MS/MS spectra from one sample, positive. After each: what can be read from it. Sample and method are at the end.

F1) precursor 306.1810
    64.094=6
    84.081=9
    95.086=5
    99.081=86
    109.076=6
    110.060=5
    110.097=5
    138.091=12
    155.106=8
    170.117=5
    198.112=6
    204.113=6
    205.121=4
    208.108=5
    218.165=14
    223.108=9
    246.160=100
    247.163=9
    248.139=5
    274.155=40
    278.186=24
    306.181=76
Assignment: By mass alone: 138.091 C8H12NO+, 110.097 C7H12N+, 109.076 C6H9N2+, 99.081 C6H11O+, 84.081 C5H10N+. Retention time: 168 s.

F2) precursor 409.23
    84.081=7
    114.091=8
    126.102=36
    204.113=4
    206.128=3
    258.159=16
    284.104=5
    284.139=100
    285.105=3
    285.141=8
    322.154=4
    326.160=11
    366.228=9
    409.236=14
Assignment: By mass alone: 126.102 C6H12N3+, 114.091 C6H12NO+, 84.081 C5H10N+. Retention time: 174 s.

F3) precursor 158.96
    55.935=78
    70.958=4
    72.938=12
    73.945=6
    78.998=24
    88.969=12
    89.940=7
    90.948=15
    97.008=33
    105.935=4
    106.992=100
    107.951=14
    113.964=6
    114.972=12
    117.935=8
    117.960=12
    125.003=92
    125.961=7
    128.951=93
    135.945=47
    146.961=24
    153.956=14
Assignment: Reads as inorganic or metal-containing ion. Retention time: 167 s.

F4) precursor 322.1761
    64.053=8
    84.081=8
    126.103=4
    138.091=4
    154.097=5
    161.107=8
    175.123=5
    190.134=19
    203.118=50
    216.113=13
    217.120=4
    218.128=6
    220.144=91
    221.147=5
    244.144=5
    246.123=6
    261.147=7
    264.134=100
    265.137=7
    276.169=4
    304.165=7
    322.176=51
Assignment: By mass alone: 161.107 C10H13N2+, 84.081 C5H10N+. Retention time: 173 s.

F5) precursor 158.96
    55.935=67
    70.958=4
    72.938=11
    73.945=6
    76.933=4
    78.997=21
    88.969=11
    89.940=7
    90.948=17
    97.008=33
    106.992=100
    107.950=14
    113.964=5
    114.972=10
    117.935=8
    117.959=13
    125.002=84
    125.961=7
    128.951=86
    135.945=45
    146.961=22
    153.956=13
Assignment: Reads as inorganic or metal-containing ion. Retention time: 170 s.

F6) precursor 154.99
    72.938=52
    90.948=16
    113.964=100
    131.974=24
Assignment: Reads as inorganic or metal-containing ion. Retention time: 173 s.

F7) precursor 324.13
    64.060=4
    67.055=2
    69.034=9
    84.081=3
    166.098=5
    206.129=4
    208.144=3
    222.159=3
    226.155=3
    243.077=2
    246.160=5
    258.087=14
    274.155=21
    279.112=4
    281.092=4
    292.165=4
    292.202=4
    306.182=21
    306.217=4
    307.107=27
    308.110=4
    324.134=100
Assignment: By mass alone: 166.098 C8H12N3O+, 84.081 C5H10N+, 69.034 C4H5O+, 67.055 C5H7+. Retention time: 170 s.

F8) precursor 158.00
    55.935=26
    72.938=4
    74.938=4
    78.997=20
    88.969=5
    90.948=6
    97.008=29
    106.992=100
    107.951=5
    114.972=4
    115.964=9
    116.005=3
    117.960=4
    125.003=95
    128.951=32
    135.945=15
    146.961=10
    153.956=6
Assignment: Reads as inorganic or metal-containing ion. Retention time: 171 s.

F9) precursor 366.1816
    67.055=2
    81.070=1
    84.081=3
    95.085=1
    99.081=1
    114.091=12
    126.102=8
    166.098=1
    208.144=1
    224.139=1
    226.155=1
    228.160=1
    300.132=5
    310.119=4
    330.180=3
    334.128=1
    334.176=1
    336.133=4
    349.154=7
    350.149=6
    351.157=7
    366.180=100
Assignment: By mass alone: 166.098 C8H12N3O+, 114.091 C6H12NO+, 99.081 C6H11O+, 95.085 C7H11+, 84.081 C5H10N+, 81.070 C6H9+, 67.055 C5H7+. Commonly read as 84.081 (lysine or pipecolate immonium), though other structures fit. Retention time: 173 s.

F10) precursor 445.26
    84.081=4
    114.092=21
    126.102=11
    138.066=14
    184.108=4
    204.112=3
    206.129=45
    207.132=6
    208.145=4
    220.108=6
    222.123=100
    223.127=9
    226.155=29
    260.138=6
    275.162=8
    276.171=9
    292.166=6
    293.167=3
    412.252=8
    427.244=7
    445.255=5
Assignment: By mass alone: 138.066 C6H8N3O+, 126.102 C6H12N3+, 114.092 C6H12NO+. Retention time: 173 s.

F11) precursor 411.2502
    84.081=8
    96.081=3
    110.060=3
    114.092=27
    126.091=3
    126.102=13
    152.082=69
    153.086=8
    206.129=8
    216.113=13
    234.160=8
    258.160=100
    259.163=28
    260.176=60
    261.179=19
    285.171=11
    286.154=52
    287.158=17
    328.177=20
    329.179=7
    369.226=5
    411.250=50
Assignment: By mass alone: 152.082 C7H10N3O+, 126.102 C6H12N3+, 114.092 C6H12NO+, 84.081 C5H10N+. Retention time: 164 s.

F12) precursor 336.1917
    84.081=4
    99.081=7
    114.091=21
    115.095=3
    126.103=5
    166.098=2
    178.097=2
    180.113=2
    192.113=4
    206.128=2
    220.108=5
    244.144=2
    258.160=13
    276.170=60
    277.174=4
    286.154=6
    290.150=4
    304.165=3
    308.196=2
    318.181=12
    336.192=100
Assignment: By mass alone: 126.103 C6H12N3+, 114.091 C6H12NO+, 99.081 C6H11O+, 84.081 C5H10N+. Retention time: 172 s.

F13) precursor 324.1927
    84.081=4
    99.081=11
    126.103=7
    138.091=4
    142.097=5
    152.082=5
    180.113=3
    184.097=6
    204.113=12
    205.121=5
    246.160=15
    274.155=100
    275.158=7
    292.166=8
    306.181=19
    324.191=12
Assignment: By mass alone: 126.103 C6H12N3+, 99.081 C6H11O+. Retention time: 164 s.

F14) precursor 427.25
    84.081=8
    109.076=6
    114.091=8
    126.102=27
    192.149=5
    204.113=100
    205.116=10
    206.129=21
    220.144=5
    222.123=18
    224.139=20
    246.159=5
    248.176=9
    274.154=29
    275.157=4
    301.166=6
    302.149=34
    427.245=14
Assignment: By mass alone: 126.102 C6H12N3+, 114.091 C6H12NO+, 109.076 C6H9N2+, 84.081 C5H10N+. Retention time: 171 s.

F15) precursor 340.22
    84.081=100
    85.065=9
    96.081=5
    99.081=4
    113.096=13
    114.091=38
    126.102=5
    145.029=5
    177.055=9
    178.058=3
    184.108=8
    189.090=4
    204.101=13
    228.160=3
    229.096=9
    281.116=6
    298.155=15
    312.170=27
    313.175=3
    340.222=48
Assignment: By mass alone: 126.102 C6H12N3+, 114.091 C6H12NO+, 113.096 C7H13O+, 85.065 C5H9O+, 84.081 C5H10N+. Commonly read as 84.081 (lysine or pipecolate immonium), though other structures fit. Retention time: 169 s.

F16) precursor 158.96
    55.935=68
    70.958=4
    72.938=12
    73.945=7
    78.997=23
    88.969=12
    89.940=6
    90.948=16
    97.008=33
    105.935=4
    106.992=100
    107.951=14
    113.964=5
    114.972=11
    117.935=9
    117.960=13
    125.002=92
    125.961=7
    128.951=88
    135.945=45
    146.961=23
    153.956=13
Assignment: Reads as inorganic or metal-containing ion. Retention time: 174 s.

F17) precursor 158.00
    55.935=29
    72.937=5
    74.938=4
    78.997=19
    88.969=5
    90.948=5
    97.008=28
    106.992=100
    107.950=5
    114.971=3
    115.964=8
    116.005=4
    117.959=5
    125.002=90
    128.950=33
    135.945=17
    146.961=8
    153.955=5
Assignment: Reads as inorganic or metal-containing ion. Retention time: 164 s.

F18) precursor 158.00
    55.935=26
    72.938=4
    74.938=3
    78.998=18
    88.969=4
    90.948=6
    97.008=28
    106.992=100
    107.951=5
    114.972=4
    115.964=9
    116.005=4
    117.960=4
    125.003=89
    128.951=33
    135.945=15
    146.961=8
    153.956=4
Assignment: Reads as inorganic or metal-containing ion. Retention time: 168 s.

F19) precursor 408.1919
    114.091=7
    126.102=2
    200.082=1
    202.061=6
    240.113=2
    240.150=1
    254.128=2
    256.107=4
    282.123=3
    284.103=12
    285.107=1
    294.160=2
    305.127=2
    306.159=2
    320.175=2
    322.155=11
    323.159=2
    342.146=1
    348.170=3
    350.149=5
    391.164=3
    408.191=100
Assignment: By mass alone: 126.102 C6H12N3+, 114.091 C6H12NO+. Retention time: 172 s.

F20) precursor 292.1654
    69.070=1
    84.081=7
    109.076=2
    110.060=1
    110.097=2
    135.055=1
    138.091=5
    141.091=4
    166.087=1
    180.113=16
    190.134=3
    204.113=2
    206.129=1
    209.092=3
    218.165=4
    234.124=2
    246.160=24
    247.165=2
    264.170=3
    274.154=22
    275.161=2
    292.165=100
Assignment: By mass alone: 166.087 C9H12NO2+, 138.091 C8H12NO+, 110.097 C7H12N+, 110.060 C6H8NO+, 109.076 C6H9N2+, 84.081 C5H10N+, 69.070 C5H9+. Commonly read as 84.081 (lysine or pipecolate immonium), though other structures fit. Retention time: 167 s.

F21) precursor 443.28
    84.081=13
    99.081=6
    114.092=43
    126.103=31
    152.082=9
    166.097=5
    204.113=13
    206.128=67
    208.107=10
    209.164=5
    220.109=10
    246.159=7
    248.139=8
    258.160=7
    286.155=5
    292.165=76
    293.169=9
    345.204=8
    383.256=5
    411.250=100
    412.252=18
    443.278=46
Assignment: By mass alone: 166.097 C8H12N3O+, 152.082 C7H10N3O+, 126.103 C6H12N3+, 114.092 C6H12NO+, 99.081 C6H11O+, 84.081 C5H10N+. Retention time: 170 s.

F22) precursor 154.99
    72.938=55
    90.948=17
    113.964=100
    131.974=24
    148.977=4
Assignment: Reads as inorganic or metal-containing ion. Retention time: 170 s.

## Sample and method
Species: Euphorbiaceae
Mass spectrometer: Q-Exactive Plus
Preparation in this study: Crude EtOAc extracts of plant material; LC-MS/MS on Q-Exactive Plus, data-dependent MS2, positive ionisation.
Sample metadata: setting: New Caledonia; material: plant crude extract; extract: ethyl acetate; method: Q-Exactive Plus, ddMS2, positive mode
Project: New Caledonian Euphorbiaceae part2
Repository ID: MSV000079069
